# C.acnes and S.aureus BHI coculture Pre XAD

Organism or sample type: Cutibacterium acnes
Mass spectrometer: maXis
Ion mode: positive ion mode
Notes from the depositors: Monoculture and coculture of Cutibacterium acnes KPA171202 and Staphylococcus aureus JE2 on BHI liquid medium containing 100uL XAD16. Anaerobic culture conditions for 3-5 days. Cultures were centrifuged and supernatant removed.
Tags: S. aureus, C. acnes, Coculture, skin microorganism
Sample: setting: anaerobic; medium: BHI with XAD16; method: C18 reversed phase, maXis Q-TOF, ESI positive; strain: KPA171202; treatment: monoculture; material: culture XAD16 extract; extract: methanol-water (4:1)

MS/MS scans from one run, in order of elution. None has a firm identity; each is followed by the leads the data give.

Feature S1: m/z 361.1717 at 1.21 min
    mz[130.049]=2815
    mz[136.040]=4567 <C7H6NO2+>
    mz[148.060]=2499 <C5H10NO4+>
    mz[164.035]=3086 <C8H6NO3+>
    mz[169.099]=4555
    mz[182.045]=3796 <C8H8NO4+>
    mz[185.055]=8798 <C7H9N2O4+>
    mz[186.126]=2141
    mz[197.093]=3381 <C9H13N2O3+>
    mz[203.066]=7138 <C7H11N2O5+>
    mz[214.126]=3554
    mz[228.049]=9999 <C9H10NO6+>
    mz[245.077]=7319 <C9H13N2O6+>
    mz[262.103]=3901 <C9H16N3O6+ (C5H9NO lost)>
Call: Likely formula C14H24N4O7 ([M+H]+, ion C14H25N4O7+). Confidence 0.84.
Chance of each structure for C14H24N4O7 [M+H]+: Val-Asn-Glu, CC(C)C(N)C(=O)NC(CC(N)=O)C(=O)NC(CCC(=O)O)C(=O)O: 51% | Val-Asp-Gln, CC(C)C(N)C(=O)NC(CC(=O)O)C(=O)NC(CCC(N)=O)C(=O)O: 6% | not listed: 43%

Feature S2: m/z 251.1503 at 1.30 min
    mz[98.062]=560
    mz[110.071]=2563 <C5H8N3+>
    mz[125.070]=1396 <C6H9N2O+>
    mz[162.104]=383
    mz[167.118]=3069 <C9H15N2O+ (C3H4N2O lost)>
    mz[176.117]=511 <C10H14N3+ (C2H5NO2 lost)>
    mz[178.133]=594
    mz[194.129]=1476 <C10H16N3O+ (C2H3NO lost)>
    mz[195.113]=9999 <C10H15N2O2+ (C2H4N2 lost)>
    mz[231.123]=1135
    mz[237.134]=441 <C11H17N4O2+ (CH2 lost)>
    mz[251.151]=637 <precursor>
Call: Likely formula C12H18N4O2 ([M+H]+, ion C12H19N4O2+). Class: Carboxylic acids and derivatives. Confidence 0.83.
Chance of each structure for C12H18N4O2 [M+H]+: Cyclo(histidyl-leucyl), CC(C)CC1NC(=O)C(Cc2cnc[nH]2)NC1=O: 37% | not listed: 63%

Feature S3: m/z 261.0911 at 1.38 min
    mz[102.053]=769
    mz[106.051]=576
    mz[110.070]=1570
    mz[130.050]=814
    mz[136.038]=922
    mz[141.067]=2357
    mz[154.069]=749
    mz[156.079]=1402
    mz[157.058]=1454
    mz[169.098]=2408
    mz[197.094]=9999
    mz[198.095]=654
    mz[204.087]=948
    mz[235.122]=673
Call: Ion formula probably C10H17N2O4S+. A better scan would help confirm this.

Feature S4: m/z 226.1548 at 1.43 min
    mz[125.072]=6132 <C6H9N2O+>
    mz[136.114]=762
    mz[140.081]=652
    mz[141.068]=1112
    mz[141.104]=585
    mz[153.070]=1323
    mz[154.073]=2042
    mz[155.081]=532 <C7H11N2O2+ (C4H9N lost)>
    mz[157.110]=527
    mz[181.131]=2344
    mz[209.128]=9999 <C11H17N2O2+ (NH3 lost)>
    mz[210.130]=1318
    mz[211.070]=642
    mz[226.158]=781
Call: Ion formula probably C11H20N3O2+. A better scan would help confirm this. Confidence 0.83.

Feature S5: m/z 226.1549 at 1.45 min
    mz[112.073]=511
    mz[112.088]=991
    mz[125.071]=5341 <C6H9N2O+>
    mz[126.074]=783
    mz[141.061]=684
    mz[141.107]=629
    mz[154.077]=2846
    mz[155.075]=566
    mz[181.132]=1924
    mz[182.138]=665
    mz[203.934]=602
    mz[209.128]=9999 <C11H17N2O2+ (NH3 lost)>
    mz[210.130]=1855
    mz[226.156]=860 <precursor>
Call: Ion formula probably C11H20N3O2+. A better scan would help confirm this. Confidence 0.83.

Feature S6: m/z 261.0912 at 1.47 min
    mz[110.075]=1394
    mz[115.059]=652 <C6H11S+>
    mz[123.043]=622 <C7H7O2+>
    mz[130.082]=1477
    mz[141.064]=1897
    mz[147.112]=720 <C6H15N2O2+>
    mz[188.115]=682
    mz[195.113]=765 <C10H15N2O2+ (H2O2S lost)>
    mz[197.092]=9999 <C9H13N2O3+ (CH4OS lost)>
    mz[198.098]=1529
    mz[204.090]=697
    mz[212.118]=772
    mz[216.984]=674
    mz[231.116]=682
Call: Likely formula C10H16N2O4S ([M+H]+, ion C10H17N2O4S+). A better scan would help confirm this. Confidence 0.71.

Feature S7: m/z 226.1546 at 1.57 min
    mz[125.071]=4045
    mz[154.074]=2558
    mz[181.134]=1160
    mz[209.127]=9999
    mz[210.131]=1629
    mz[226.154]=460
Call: Ion formula probably C11H20N3O2+. A better scan would help confirm this.

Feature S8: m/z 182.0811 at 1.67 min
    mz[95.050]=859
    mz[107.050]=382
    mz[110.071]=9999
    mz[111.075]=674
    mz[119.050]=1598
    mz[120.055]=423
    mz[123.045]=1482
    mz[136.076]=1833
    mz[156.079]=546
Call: Ion formula probably C9H12NO3+. A better scan would help confirm this.

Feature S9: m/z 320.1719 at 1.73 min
    mz[98.060]=738 <C5H8NO+>
    mz[107.049]=437 <C7H7O+>
    mz[112.088]=352
    mz[136.076]=723 <C8H10NO+>
    mz[155.081]=533 <C7H11N2O2+>
    mz[175.119]=423 <C6H15N4O2+>
    mz[188.106]=532
    mz[216.102]=1456 <C13H14NO2+>
    mz[233.129]=3938 <C13H17N2O2+ (C2H5N3O lost)>
    mz[234.132]=592
    mz[261.123]=9999 <C14H17N2O3+ (CH5N3 lost)>
    mz[262.127]=1820
    mz[303.143]=729
    mz[320.172]=1994 <precursor>
Call: [M+H]+ of C15H21N5O3; a weak lead is N=C(N)NCCCC1NC(=O)C(Cc2ccc(O)cc2)NC1=O or something close to it. Confidence 0.67.
Chance of each structure for C15H21N5O3 [M+H]+: N=C(N)NCCCC1NC(=O)C(Cc2ccc(O)cc2)NC1=O: 67% | not listed: 33%

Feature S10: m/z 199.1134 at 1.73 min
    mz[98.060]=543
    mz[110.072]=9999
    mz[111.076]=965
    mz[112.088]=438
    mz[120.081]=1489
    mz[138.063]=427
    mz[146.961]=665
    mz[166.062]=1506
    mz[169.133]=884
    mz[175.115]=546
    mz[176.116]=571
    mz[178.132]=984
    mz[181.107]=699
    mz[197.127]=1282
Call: Unassigned.

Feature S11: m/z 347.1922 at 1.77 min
    mz[130.051]=4721
    mz[136.039]=1072 <C7H6NO2+>
    mz[138.090]=987
    mz[141.102]=1101 <C7H13N2O+>
    mz[154.050]=1706 <C7H8NO3+>
    mz[157.061]=1142 <C6H9N2O3+>
    mz[171.074]=1472
    mz[175.071]=3283 <C6H11N2O4+>
    mz[183.112]=4389 <C9H15N2O2+>
    mz[199.072]=2140 <C8H11N2O4+>
    mz[200.057]=3308
    mz[216.098]=4091 <C8H14N3O4+>
    mz[217.083]=9999
    mz[234.109]=2346 <C8H16N3O5+>
Call: Likely formula C14H26N4O6 ([M+H]+, ion C14H27N4O6+). Class: Polypeptides. Confidence 0.99.
Chance of each structure for C14H26N4O6 [M+H]+: Ile-Asn-Thr, CCC(C)C(N)C(=O)NC(CC(N)=O)C(=O)NC(C(=O)O)C(C)O: 10% | Leu-Asn-Thr, CC(C)CC(N)C(=O)NC(CC(N)=O)C(=O)NC(C(=O)O)C(C)O: 8% | not listed: 82%

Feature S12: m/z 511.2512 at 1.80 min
    mz[127.086]=9999 <C6H11N2O+>
    mz[155.081]=8041 <C7H11N2O2+>
    mz[171.077]=1433 <C7H11N2O3+>
    mz[187.107]=7338 <C8H15N2O3+>
    mz[188.108]=898
    mz[228.099]=924
    mz[244.131]=1655
    mz[250.120]=1737
    mz[268.130]=2578 <C12H18N3O4+>
    mz[325.150]=1921 <C14H21N4O5+>
    mz[357.176]=4025 <C15H25N4O6+>
    mz[358.179]=724
    mz[454.230]=2110 <C20H32N5O7+ (C2H3NO lost)>
    mz[511.252]=2807 <precursor>
Call: [M+H]+ of C22H34N6O8; a weak lead is CC(NC(=O)C1CCCN1C(=O)CNC(=O)C1CC(O)CN1C(=O)C1CCCN1C(=O)CN)C(=O)O or something close to it. Class: Polypeptides. Confidence 0.57.
Chance of each structure for C22H34N6O8 [M+H]+: CC(NC(=O)C1CCCN1C(=O)CNC(=O)C1CC(O)CN1C(=O)C1CCCN1C(=O)CN)C(=O)O: 57% | not listed: 43%

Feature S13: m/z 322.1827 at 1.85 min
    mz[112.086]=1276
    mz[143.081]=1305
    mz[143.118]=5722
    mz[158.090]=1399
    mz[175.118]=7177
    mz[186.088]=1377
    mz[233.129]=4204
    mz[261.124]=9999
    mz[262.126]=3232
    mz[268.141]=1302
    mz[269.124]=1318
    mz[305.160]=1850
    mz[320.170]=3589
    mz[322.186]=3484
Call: Low-mass fragments fit 143.081 C6H11N2O2+, 112.086 C5H10N3+.

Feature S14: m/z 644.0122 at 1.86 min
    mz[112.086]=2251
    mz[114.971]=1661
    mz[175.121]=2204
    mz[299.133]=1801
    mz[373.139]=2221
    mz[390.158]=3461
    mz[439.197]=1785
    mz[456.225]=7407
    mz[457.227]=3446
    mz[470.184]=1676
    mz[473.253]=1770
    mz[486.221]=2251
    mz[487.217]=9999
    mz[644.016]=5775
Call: Low-mass fragments fit 112.086 C5H10N3+.

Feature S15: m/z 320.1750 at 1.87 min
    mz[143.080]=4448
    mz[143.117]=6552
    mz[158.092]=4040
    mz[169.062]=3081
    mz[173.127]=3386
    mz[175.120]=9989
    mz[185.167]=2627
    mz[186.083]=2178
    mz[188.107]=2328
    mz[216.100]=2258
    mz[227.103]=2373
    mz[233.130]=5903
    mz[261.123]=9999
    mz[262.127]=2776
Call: Low-mass fragments fit 158.092 C6H12N3O2+.

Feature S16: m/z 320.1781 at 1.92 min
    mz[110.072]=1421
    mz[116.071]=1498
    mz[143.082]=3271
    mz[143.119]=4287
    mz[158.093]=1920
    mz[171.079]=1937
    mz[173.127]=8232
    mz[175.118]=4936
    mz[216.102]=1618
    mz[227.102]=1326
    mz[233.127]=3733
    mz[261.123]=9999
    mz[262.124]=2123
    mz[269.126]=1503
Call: Low-mass fragments fit 116.071 C5H10NO2+.

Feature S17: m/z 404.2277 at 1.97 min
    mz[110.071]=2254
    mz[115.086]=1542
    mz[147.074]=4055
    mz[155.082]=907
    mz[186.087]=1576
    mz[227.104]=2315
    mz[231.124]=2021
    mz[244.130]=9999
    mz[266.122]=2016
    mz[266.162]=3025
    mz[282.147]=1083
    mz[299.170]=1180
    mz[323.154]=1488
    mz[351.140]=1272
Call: Low-mass fragments fit 115.086 C5H11N2O+, 110.071 C5H8N3+. Possible markers: 110.071 (histidine immonium).

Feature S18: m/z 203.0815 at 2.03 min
    mz[103.058]=753
    mz[110.071]=1012
    mz[120.080]=3171 <C8H10N+ (C3HNO2 lost)>
    mz[130.064]=9999 <C9H8N+ (C2H3NO2 lost)>
    mz[131.070]=1319
    mz[136.071]=572
    mz[137.073]=603
    mz[142.089]=765
    mz[143.075]=591
    mz[156.069]=742
    mz[157.076]=6420 <C10H9N2+ (CH2O2 lost)>
    mz[170.059]=585
    mz[181.105]=627
    mz[185.065]=585
Call: Likely formula C11H10N2O2 ([M+H]+, ion C11H11N2O2+). A better scan would help confirm this. Confidence 0.86.
Chance of each structure for C11H10N2O2 [M+H]+: Vasicinone, O=c1c2ccccc2nc2n1CCC2O: 19% | not listed: 81%

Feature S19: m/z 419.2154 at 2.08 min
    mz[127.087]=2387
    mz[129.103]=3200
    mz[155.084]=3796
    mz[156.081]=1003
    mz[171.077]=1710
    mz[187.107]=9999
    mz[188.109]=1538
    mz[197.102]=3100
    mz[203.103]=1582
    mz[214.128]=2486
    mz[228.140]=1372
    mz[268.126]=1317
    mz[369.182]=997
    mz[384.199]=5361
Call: Low-mass fragments fit 171.077 C7H11N2O3+, 156.081 C11H10N+, 129.103 C6H13N2O+, 127.087 C6H11N2O+.

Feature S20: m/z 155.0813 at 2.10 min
    mz[97.040]=148
    mz[98.061]=828 <C5H8NO+ (C2H3NO lost)>
    mz[99.092]=521 <C5H11N2+ (C2O2 lost)>
    mz[109.074]=308
    mz[110.060]=617 <C6H8NO+ (CH3NO lost)>
    mz[112.074]=201
    mz[114.040]=260
    mz[125.067]=163
    mz[127.086]=4628 <C6H11N2O+ (CO lost)>
    mz[128.086]=386
    mz[130.064]=159
    mz[138.056]=214 <C7H8NO2+ (NH3 lost)>
    mz[153.066]=413
    mz[155.082]=9999 <precursor>
Call: [M+H]+ of C7H10N2O2; probably Cyclo-prolylglycine, O=C1NCC(=O)N2CCCC12 or a near isomer. Class: Carboxylic acids and derivatives. Confidence 0.87.
Chance of each structure for C7H10N2O2 [M+H]+: Cyclo-prolylglycine, O=C1NCC(=O)N2CCCC12: 87% | 1-prop-2-enylpiperazine-2,5-dione, C=CCN1CC(=O)NCC1=O: 4% | not listed: 9%

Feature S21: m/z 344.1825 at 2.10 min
    mz[102.055]=914 <C4H8NO2+>
    mz[110.072]=774 <C5H8N3+>
    mz[116.070]=3696 <C5H10NO2+>
    mz[117.074]=628
    mz[127.087]=2239 <C6H11N2O+>
    mz[129.101]=1141 <C6H13N2O+>
    mz[155.081]=2761 <C7H11N2O2+>
    mz[187.107]=9999 <C8H15N2O3+>
    mz[188.107]=660 <C12H14NO+>
    mz[201.123]=5180 <C9H17N2O3+>
    mz[212.950]=459
    mz[227.104]=5073
    mz[229.119]=1717 <C10H17N2O4+>
    mz[244.129]=2474 <C10H18N3O4+>
Call: Ion formula probably C15H26N3O6+. Confidence 0.87.

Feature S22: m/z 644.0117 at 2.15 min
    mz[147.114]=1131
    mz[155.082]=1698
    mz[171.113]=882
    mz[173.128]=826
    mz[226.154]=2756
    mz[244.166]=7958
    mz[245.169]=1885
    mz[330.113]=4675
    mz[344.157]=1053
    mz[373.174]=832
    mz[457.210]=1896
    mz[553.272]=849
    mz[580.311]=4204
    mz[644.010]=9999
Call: Low-mass fragments fit 173.128 C8H17N2O2+, 171.113 C8H15N2O2+, 155.082 C7H11N2O2+.

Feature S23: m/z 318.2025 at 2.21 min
    mz[103.055]=925
    mz[115.087]=1224 <C5H11N2O+>
    mz[120.064]=986
    mz[120.081]=1531 <C8H10N+>
    mz[128.107]=1000 <C7H14NO+>
    mz[130.051]=1319
    mz[136.076]=1864 <C8H10NO+>
    mz[141.069]=1367
    mz[143.118]=1122 <C7H15N2O+>
    mz[173.128]=9999 <C8H17N2O2+>
    mz[185.166]=6049 <C10H21N2O+>
    mz[213.161]=904
    mz[215.141]=1367 <C13H17N3+•>
    mz[219.134]=1904 <C9H19N2O4+ (C5H9NO lost)>
Call: Likely formula C14H27N3O5 ([M+H]+, ion C14H28N3O5+). A better scan would help confirm this. Confidence 0.78.
Chance of each structure for C14H27N3O5 [M+H]+: Ser-Leu-Val, CC(C)CC(NC(=O)C(N)CO)C(=O)NC(C(=O)O)C(C)C: 17% | Thr-Val-Val, CC(C)C(NC(=O)C(NC(=O)C(N)C(C)O)C(C)C)C(=O)O: 5% | Ser-Ile-Val, CCC(C)C(NC(=O)C(N)CO)C(=O)NC(C(=O)O)C(C)C: 3% | not listed: 75%

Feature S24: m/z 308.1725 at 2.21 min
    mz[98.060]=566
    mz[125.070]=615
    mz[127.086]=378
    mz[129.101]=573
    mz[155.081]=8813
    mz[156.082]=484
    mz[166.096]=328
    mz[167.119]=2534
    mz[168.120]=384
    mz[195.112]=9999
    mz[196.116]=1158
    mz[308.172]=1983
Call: Low-mass fragments fit 167.119 C9H15N2O+, 98.060 C5H8NO+.

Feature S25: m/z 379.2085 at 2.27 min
    mz[112.088]=2724
    mz[120.082]=1820 <C8H10N+>
    mz[152.081]=2895 <C7H10N3O+>
    mz[154.099]=2245
    mz[166.086]=3757 <C9H12NO2+>
    mz[169.111]=4060
    mz[172.107]=1949 <C7H14N3O2+>
    mz[180.080]=2595 <C13H10N+>
    mz[197.104]=2269
    mz[215.114]=8774 <C8H15N4O3+>
    mz[223.106]=2392 <C9H13N5O2+•>
    mz[232.140]=9999 <C8H18N5O3+>
    mz[362.184]=7636
    mz[379.207]=8451 <precursor>
Call: [M+H]+ of C17H26N6O4; probably Arg-Gly-Phe, NC(N)=NCCCC(N)C(=O)NCC(=O)NC(Cc1ccccc1)C(=O)O or a near isomer. Class: Polypeptides. Confidence 0.71.
Chance of each structure for C17H26N6O4 [M+H]+: Arg-Gly-Phe, NC(N)=NCCCC(N)C(=O)NCC(=O)NC(Cc1ccccc1)C(=O)O: 71% | not listed: 29%

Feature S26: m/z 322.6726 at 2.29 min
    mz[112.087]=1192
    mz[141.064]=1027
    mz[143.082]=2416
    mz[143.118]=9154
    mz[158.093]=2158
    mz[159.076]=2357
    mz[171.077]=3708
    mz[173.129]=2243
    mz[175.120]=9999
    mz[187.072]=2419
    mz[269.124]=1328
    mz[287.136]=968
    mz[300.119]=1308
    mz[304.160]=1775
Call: Low-mass fragments fit 112.087 C5H10N3+.

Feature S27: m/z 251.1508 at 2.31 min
    mz[110.071]=9999 <C5H8N3+>
    mz[123.053]=1042
    mz[125.072]=1108
    mz[129.101]=926
    mz[155.086]=745
    mz[178.134]=4262 <C10H16N3+ (C2H3NO2 lost)>
    mz[179.140]=1159
    mz[195.107]=699
    mz[197.105]=790
    mz[212.949]=699
    mz[223.156]=2253 <C11H19N4O+ (CO lost)>
    mz[234.122]=881
    mz[235.127]=764
    mz[251.151]=2824 <precursor>
Call: Likely formula C12H18N4O2 ([M+H]+, ion C12H19N4O2+). A better scan would help confirm this. Confidence 0.75.
Chance of each structure: Cyclo(histidyl-leucyl), CC(C)CC1NC(=O)C(Cc2cnc[nH]2)NC1=O as [M+H]+: 15% | Histidinyl-Leucine, CC(C)CC(NC(=O)C(N)Cc1c[nH]cn1)C(=O)O as [M+H-H2O]+: 5% | not listed: 80%

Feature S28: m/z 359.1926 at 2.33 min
    mz[129.101]=1119 <C6H13N2O+>
    mz[143.077]=514
    mz[143.118]=1985 <C7H15N2O+>
    mz[148.059]=1068
    mz[181.101]=482 <C14H13+>
    mz[183.147]=3059 <C8H20N2NaO+>
    mz[184.151]=568
    mz[189.088]=9999 <C7H13N2O4+>
    mz[190.090]=1064
    mz[193.092]=514
    mz[193.115]=486
    mz[211.151]=582
    mz[261.145]=1550
    mz[262.157]=573
Call: Ion formula probably C18H28N2NaO4+. A better scan would help confirm this. Confidence 0.84.

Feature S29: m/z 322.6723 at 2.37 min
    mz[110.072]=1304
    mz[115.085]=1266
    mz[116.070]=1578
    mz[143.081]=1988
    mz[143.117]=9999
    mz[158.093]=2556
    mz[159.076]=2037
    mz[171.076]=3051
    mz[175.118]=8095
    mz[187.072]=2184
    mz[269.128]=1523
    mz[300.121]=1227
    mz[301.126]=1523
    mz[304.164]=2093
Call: Not annotated.
